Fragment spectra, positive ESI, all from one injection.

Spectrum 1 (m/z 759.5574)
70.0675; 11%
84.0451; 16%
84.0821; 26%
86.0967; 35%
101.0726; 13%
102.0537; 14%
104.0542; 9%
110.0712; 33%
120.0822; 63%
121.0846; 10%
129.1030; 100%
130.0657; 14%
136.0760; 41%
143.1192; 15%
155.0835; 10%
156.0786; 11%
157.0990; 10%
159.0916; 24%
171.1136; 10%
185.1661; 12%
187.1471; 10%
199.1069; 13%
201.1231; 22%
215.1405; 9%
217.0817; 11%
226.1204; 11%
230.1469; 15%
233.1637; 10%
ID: Fragments with one fitting formula: 171.1136 C8H15N2O2+, 143.1192 C7H15N2O+, 130.0657 C9H8N+, 110.0712 C5H8N3+, 86.0967 C5H12N+, 84.0451 C4H6NO+. No confident formula. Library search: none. tR 4.0 min.

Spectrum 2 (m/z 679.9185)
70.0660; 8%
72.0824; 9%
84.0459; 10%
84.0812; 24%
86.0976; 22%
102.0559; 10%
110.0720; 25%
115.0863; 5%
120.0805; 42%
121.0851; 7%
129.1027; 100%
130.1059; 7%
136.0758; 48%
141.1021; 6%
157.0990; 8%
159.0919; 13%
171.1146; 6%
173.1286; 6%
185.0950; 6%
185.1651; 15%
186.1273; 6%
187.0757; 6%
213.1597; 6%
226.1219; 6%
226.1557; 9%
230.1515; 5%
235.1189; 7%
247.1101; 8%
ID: Fragments with one fitting formula: 102.0559 C4H8NO2+, 84.0812 C5H10N+, 70.0660 C4H8N+. No confident formula. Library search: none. tR 4.0 min.

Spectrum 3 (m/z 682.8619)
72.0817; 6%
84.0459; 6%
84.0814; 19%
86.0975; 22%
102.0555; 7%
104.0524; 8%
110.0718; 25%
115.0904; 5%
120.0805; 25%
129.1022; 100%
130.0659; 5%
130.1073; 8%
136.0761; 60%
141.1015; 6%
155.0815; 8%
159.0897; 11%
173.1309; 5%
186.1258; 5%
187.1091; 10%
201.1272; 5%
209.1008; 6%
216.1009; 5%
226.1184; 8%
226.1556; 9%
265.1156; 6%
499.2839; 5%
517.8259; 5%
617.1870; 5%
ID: Fragments with one fitting formula: 130.0659 C9H8N+, 110.0718 C5H8N3+, 102.0555 C4H8NO2+, 86.0975 C5H12N+, 84.0814 C5H10N+, 72.0817 C4H10N+. No confident formula. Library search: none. tR 3.9 min.

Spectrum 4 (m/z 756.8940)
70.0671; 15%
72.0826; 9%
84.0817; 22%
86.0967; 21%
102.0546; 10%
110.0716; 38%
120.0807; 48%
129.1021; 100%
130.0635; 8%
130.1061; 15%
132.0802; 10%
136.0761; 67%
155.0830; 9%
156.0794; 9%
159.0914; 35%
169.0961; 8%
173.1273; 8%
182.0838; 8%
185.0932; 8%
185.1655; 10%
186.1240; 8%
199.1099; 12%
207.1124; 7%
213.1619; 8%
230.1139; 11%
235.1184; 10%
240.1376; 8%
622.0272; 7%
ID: Fragments with one fitting formula: 110.0716 C5H8N3+, 102.0546 C4H8NO2+, 86.0967 C5H12N+, 84.0817 C5H10N+. No confident formula. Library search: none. tR 4.0 min.

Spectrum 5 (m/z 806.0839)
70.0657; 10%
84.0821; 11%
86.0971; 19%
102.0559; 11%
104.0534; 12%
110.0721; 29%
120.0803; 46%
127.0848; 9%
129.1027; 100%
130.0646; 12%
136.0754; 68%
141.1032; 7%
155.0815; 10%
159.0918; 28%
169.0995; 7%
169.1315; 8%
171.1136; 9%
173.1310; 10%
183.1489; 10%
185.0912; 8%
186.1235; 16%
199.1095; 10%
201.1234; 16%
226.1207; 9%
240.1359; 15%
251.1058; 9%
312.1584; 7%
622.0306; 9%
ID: Fragments with one fitting formula: 171.1136 C8H15N2O2+, 141.1032 C7H13N2O+, 102.0559 C4H8NO2+, 86.0971 C5H12N+, 70.0657 C4H8N+. No confident formula. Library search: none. tR 4.0 min.

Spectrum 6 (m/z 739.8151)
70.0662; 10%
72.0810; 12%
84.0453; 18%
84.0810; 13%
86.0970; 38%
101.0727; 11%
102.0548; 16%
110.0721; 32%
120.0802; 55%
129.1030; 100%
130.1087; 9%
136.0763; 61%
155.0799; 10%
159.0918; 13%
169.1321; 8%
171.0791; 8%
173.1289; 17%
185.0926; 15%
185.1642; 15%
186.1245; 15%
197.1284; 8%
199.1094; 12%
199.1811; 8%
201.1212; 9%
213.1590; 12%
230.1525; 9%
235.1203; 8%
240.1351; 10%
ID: Fragments with one fitting formula: 102.0548 C4H8NO2+, 86.0970 C5H12N+, 84.0810 C5H10N+, 84.0453 C4H6NO+, 72.0810 C4H10N+, 70.0662 C4H8N+. No confident formula. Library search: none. tR 4.0 min.

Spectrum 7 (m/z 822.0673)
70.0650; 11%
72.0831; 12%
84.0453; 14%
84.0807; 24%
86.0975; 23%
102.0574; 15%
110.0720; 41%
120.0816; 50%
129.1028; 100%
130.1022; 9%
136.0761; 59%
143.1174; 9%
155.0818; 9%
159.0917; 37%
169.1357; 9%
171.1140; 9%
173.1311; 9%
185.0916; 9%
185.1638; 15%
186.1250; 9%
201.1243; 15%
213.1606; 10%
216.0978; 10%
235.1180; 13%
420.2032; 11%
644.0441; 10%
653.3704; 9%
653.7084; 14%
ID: Fragments with one fitting formula: 86.0975 C5H12N+, 84.0807 C5H10N+, 84.0453 C4H6NO+, 70.0650 C4H8N+. No confident formula. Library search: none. tR 4.0 min.

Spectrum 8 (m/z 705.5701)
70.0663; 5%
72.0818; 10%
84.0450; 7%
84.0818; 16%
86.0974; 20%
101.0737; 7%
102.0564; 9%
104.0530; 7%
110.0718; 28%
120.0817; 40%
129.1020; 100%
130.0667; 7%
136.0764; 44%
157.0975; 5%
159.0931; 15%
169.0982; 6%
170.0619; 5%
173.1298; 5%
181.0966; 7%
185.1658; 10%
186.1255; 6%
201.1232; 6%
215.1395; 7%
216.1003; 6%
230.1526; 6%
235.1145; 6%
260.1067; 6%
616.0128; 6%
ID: Fragments with one fitting formula: 169.0982 C8H13N2O2+, 110.0718 C5H8N3+, 86.0974 C5H12N+, 84.0818 C5H10N+, 84.0450 C4H6NO+, 72.0818 C4H10N+. No confident formula. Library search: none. tR 4.0 min.

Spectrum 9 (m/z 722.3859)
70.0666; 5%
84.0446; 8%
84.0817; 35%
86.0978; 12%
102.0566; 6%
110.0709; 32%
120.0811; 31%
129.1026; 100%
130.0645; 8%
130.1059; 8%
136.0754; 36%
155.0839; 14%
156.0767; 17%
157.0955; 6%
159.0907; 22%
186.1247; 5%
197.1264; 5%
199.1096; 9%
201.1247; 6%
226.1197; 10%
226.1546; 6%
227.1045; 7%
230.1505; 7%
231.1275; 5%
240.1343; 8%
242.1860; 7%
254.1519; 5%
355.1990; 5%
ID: Fragments with one fitting formula: 156.0767 C6H10N3O2+, 84.0817 C5H10N+, 84.0446 C4H6NO+. No confident formula. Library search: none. tR 3.9 min.

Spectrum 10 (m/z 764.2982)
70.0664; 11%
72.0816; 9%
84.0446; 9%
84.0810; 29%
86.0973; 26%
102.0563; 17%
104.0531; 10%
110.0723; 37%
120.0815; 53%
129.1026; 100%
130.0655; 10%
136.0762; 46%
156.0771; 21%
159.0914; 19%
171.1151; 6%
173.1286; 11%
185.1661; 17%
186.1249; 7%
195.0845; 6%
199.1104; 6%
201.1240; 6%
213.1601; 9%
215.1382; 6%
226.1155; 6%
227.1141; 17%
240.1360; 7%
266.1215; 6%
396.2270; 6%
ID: Fragments with one fitting formula: 156.0771 C6H10N3O2+, 130.0655 C9H8N+, 86.0973 C5H12N+, 84.0810 C5H10N+, 84.0446 C4H6NO+, 72.0816 C4H10N+. No confident formula. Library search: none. tR 4.0 min.

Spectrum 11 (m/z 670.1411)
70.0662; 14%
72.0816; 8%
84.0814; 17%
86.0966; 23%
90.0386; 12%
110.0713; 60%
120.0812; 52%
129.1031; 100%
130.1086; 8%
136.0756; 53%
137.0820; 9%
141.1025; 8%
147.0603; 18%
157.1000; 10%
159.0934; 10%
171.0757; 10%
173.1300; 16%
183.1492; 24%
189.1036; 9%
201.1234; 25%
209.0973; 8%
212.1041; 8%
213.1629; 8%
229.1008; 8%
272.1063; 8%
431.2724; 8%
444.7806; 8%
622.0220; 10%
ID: Fragments with one fitting formula: 110.0713 C5H8N3+, 86.0966 C5H12N+, 84.0814 C5H10N+, 72.0816 C4H10N+, 70.0662 C4H8N+. No confident formula. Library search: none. tR 3.8 min.

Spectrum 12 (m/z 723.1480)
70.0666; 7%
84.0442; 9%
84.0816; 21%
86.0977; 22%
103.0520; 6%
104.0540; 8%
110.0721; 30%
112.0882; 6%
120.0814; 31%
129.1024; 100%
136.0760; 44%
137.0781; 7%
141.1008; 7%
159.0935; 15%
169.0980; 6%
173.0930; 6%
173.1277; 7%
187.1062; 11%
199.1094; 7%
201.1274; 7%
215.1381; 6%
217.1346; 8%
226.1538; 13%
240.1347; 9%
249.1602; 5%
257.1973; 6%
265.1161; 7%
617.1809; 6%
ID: Fragments with one fitting formula: 173.0930 C7H13N2O3+, 169.0980 C8H13N2O2+, 84.0816 C5H10N+, 84.0442 C4H6NO+. No confident formula. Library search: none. tR 3.9 min.

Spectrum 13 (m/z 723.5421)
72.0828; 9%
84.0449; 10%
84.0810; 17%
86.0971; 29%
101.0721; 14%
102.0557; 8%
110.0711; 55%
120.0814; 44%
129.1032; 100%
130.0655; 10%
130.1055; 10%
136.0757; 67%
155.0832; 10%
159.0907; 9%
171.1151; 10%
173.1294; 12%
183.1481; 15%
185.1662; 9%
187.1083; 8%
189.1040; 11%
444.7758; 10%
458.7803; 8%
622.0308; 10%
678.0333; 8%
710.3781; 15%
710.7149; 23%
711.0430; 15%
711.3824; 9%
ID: Fragments with one fitting formula: 130.0655 C9H8N+, 110.0711 C5H8N3+, 102.0557 C4H8NO2+, 101.0721 C4H9N2O+, 86.0971 C5H12N+, 84.0810 C5H10N+, 84.0449 C4H6NO+. No confident formula. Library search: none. tR 3.8 min.

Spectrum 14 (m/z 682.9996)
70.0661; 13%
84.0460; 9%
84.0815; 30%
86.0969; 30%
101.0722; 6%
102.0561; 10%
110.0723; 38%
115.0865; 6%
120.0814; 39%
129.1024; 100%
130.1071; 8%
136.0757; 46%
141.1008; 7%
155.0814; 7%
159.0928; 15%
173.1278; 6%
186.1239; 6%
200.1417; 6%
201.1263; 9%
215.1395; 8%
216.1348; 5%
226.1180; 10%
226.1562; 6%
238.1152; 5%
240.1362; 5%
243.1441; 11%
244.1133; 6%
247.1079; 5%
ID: Fragments with one fitting formula: 115.0865 C5H11N2O+, 102.0561 C4H8NO2+, 86.0969 C5H12N+, 84.0815 C5H10N+, 70.0661 C4H8N+. No confident formula. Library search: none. tR 4.0 min.

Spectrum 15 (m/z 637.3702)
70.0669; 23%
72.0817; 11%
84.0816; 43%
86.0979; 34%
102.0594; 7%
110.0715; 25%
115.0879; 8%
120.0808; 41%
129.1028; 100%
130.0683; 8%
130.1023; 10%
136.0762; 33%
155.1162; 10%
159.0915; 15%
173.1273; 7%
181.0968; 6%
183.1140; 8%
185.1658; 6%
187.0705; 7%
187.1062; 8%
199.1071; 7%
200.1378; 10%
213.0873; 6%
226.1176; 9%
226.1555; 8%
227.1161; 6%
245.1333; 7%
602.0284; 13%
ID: Fragments with one fitting formula: 110.0715 C5H8N3+, 84.0816 C5H10N+, 72.0817 C4H10N+. No confident formula. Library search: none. tR 4.1 min.

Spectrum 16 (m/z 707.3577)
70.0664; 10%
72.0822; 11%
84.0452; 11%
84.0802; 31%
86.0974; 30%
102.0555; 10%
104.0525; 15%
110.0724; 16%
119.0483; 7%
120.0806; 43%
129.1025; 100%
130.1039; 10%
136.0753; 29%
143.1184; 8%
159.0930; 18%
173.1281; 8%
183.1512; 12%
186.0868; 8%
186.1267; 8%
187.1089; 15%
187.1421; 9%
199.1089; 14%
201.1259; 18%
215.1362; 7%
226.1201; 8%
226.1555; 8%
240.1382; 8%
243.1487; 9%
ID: Fragments with one fitting formula: 143.1184 C7H15N2O+, 102.0555 C4H8NO2+, 86.0974 C5H12N+, 84.0452 C4H6NO+. No confident formula. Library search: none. tR 4.0 min.

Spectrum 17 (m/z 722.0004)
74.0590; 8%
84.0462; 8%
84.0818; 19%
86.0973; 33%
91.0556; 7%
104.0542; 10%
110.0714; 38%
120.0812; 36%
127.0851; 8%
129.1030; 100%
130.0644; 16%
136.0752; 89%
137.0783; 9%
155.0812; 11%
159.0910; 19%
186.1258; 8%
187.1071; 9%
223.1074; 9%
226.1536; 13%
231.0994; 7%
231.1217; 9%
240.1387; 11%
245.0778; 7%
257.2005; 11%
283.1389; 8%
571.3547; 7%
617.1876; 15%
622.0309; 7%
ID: Fragments with one fitting formula: 110.0714 C5H8N3+, 86.0973 C5H12N+, 84.0818 C5H10N+. No confident formula. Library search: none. tR 3.9 min.

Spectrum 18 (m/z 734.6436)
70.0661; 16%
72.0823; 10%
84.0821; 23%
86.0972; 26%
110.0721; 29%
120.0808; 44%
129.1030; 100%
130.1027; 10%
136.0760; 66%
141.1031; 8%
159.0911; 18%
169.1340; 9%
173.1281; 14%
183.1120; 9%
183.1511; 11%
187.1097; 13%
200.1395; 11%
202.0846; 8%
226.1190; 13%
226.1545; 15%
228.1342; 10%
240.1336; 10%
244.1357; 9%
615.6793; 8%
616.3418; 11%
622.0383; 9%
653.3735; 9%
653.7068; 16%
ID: Fragments with one fitting formula: 141.1031 C7H13N2O+, 86.0972 C5H12N+, 70.0661 C4H8N+. No confident formula. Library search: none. tR 3.9 min.

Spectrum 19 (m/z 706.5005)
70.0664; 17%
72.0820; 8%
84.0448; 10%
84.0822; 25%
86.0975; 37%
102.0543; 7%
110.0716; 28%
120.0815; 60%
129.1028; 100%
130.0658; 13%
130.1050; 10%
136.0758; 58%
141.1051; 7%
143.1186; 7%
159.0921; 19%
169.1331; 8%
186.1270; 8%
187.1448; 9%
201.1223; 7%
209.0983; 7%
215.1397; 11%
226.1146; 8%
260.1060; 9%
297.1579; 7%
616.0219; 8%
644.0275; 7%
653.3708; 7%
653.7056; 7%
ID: Fragments with one fitting formula: 143.1186 C7H15N2O+, 130.0658 C9H8N+, 110.0716 C5H8N3+, 86.0975 C5H12N+, 84.0448 C4H6NO+. No confident formula. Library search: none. tR 3.9 min.

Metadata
Organism: Homo sapiens
Acquired on: impact
Material: intestinal biopsy
Clinical group: inflammatory bowel disease
